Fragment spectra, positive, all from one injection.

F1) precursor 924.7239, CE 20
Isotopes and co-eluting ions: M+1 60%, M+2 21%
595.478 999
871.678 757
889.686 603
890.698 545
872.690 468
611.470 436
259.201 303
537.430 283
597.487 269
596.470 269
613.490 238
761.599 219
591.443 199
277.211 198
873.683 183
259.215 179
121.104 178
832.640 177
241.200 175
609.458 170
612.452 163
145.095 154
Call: Ion formula probably C57H98NO8+. It comes off at 305 s.

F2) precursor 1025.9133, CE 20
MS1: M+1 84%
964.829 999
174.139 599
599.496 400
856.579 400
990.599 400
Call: Ion formula probably C65H121N2O6+. This ion alone may not settle the call. It comes off at 631 s.

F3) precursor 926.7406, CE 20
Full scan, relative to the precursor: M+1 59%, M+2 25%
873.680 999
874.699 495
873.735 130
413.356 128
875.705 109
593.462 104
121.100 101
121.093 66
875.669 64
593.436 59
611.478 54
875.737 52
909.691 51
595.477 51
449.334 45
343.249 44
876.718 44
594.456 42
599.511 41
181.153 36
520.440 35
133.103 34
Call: Ion formula probably C57H100NO8+. This ion alone may not settle the call. It comes off at 299 s.

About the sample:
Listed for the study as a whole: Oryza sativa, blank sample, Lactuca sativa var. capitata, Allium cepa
Mass spectrometer: Waters Xevo G2 Q-Tof
Sample: organism: Glycine max; cultivar: TK780; biomaterial provider: National BioResource Project; tissue: seed
Data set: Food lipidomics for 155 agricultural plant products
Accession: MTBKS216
